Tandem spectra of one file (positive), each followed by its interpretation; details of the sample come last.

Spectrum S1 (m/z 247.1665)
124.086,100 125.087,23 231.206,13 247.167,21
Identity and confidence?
Ion formula C12H19N6+; adduct and structure open. This scan alone may not settle the call. Eluted at 485 s.
Peak formulas, by exact mass: 247.167 C12H19N6+ precursor; 124.086 C6H10N3+

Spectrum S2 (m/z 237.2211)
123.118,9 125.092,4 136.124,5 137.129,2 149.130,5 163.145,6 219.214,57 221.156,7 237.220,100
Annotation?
Ion formula C16H29O+; adduct and structure open. This scan alone may not settle the call. Eluted at 489 s.

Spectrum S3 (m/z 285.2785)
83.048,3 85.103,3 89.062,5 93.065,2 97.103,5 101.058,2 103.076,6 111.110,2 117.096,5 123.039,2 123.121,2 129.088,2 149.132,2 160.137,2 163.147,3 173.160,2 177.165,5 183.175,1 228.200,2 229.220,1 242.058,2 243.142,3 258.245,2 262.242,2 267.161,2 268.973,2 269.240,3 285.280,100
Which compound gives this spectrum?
Ion formula C18H37O2+; adduct and structure open. Eluted at 490 s.

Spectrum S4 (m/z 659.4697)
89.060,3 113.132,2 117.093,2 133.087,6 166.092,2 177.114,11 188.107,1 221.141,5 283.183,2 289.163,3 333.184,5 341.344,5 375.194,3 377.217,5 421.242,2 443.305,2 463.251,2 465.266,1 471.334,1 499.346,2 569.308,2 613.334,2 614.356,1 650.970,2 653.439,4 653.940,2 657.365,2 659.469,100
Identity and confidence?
Best ion formula, uncertain: C34H68NaO10+. This ion alone may not settle the call. Eluted at 491 s.

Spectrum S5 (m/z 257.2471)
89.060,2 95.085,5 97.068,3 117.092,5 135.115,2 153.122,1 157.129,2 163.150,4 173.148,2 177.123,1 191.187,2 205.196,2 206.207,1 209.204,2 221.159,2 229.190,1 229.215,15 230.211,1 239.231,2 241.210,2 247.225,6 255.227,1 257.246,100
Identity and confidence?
Tentatively Ethyl myristate, CCCCCCCCCCCCCC(=O)OCC or a related isomer (C16H32O2, [M+H]+). Class: Fatty Acyls. Eluted at 492 s.
Peak formulas, by exact mass: 257.246 C16H33O2+ precursor; 229.215 C14H29O2+; 205.196 C15H25+; 117.092 C6H13O2+; 95.085 C7H11+
Possible structures for C16H32O2 [M+H]+ (probability): Ethyl myristate, CCCCCCCCCCCCCC(=O)OCC, p=43%; Methyl pentadecanoate, CCCCCCCCCCCCCCC(=O)OC, p=4%; other, p=53%

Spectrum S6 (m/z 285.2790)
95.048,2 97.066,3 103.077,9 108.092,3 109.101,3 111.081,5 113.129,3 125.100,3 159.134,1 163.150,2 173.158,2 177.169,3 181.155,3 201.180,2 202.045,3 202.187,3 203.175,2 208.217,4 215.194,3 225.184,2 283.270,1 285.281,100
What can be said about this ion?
C18H37O2+; most likely C18H36O2 as [M+H]+. No structure assigned. Eluted at 493 s.

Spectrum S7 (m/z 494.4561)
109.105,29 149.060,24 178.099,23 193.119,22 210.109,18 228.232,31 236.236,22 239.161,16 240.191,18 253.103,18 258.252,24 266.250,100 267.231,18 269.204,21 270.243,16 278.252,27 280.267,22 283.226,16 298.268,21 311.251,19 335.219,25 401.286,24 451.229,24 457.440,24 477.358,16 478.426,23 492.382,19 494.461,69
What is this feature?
A weak lead: Cer 31:2;O2, C31H59NO3, [M+H]+. Eluted at 494 s.

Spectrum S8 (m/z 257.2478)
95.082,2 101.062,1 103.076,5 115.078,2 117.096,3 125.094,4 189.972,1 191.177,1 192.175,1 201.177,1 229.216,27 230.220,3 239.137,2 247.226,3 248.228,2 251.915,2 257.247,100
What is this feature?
Likely Ethyl myristate, CCCCCCCCCCCCCC(=O)OCC or a close isomer (C16H32O2, [M+H]+). Class: Fatty Acyls. This scan alone may not settle the call. Eluted at 495 s.
Peak formulas, by exact mass: 257.247 C16H33O2+ precursor; 229.216 C14H29O2+; 103.076 C5H11O2+
Possible structures for C16H32O2 [M+H]+ (probability): Ethyl myristate, CCCCCCCCCCCCCC(=O)OCC, p=31%; Methyl pentadecanoate, CCCCCCCCCCCCCCC(=O)OC, p=4%; other, p=65%

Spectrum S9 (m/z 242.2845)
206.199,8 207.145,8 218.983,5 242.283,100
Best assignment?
Best ion formula, uncertain: C16H36N+. Eluted at 495 s.

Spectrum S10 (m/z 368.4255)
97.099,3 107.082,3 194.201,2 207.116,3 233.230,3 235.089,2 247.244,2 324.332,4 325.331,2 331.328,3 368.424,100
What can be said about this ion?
Best ion formula, uncertain: C25H54N+. This scan alone may not settle the call. Eluted at 495 s.

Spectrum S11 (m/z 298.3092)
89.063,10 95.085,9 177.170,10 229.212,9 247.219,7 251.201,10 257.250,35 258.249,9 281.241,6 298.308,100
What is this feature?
Best ion formula, uncertain: C19H40NO+. Eluted at 498 s.

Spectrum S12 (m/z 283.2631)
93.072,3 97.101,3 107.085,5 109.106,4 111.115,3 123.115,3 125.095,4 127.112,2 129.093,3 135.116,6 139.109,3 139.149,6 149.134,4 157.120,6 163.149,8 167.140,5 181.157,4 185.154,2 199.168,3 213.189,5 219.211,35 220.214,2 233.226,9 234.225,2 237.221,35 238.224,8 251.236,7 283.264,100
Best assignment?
C18H35O2+; most likely C18H34O2 as [M+H]+. No structure assigned. Eluted at 502 s.
Peak formulas, by exact mass: 283.264 C18H35O2+ precursor; 251.236 C17H31O+; 237.221 C16H29O+; 233.226 C17H29+; 219.211 C16H27+; 199.168 C12H23O2+; 185.154 C11H21O2+; 139.149 C10H19+; 135.116 C10H15+; 127.112 C8H15O+; 125.095 C8H13O+; 111.115 C8H15+; 107.085 C8H11+; 97.101 C7H13+

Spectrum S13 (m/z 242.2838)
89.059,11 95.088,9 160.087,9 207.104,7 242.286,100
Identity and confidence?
Ion formula C16H36N+; adduct and structure open. Eluted at 504 s.

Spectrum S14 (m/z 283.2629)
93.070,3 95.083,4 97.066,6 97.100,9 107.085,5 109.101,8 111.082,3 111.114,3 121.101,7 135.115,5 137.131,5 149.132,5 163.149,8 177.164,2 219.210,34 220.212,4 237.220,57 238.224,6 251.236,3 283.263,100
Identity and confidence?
C18H35O2+; most likely C18H34O2 as [M+H]+. No structure assigned. Eluted at 505 s.
Peak formulas, by exact mass: 283.263 C18H35O2+ precursor; 251.236 C17H31O+; 237.220 C16H29O+; 219.210 C16H27+; 149.132 C11H17+; 137.131 C10H17+; 121.101 C9H13+; 109.101 C8H13+; 107.085 C8H11+; 97.100 C7H13+; 97.066 C6H9O+; 93.070 C7H9+

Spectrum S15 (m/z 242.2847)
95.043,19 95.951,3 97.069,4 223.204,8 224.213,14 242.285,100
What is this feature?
Best ion formula, uncertain: C16H36N+. Eluted at 507 s.

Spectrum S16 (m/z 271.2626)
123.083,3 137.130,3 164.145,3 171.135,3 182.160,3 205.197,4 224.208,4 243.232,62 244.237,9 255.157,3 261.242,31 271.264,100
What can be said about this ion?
C17H35O2+; most likely C17H34O2 as [M+H]+. No structure assigned. Eluted at 509 s.
Peak formulas, by exact mass: 271.264 C17H35O2+ precursor; 243.232 C15H31O2+; 205.197 C15H25+
Possible structures for C17H34O2 [M+H]+ (probability): Ethyl pentadecanoate, CCCCCCCCCCCCCCC(=O)OCC, p=30%; other, p=70%

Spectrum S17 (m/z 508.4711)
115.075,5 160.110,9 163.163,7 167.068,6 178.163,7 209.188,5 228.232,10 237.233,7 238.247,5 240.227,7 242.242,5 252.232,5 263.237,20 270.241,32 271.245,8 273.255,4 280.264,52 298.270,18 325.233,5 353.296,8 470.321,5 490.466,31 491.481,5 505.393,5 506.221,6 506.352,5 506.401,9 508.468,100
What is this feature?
C32H62NO3+; most likely C32H61NO3 as [M+H]+. No structure assigned. Eluted at 509 s.

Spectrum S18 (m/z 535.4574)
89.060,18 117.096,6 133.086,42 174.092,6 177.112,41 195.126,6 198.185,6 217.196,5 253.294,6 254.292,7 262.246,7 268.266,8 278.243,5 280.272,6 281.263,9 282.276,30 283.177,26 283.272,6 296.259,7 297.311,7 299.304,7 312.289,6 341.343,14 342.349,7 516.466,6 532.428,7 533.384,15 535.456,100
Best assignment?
Best ion formula, uncertain: C30H63O7+. Eluted at 514 s.

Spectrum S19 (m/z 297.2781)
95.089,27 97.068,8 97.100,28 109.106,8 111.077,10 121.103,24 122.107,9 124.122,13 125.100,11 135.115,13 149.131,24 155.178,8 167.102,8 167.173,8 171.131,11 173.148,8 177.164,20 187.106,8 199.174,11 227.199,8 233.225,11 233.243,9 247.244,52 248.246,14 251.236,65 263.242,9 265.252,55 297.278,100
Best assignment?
C19H37O2+; most likely C19H36O2 as [M+H]+. No structure assigned. Eluted at 517 s.

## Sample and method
Species: Homo sapiens
Instrument: maXis
Preparation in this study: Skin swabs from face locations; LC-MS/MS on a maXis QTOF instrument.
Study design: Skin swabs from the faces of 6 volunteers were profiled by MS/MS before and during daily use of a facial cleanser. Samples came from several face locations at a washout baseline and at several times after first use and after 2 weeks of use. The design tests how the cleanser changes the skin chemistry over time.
Sample metadata: material: facial skin swab; treatment: Colgate facial cleanser; time: day 14, 4 hours after use
Dataset: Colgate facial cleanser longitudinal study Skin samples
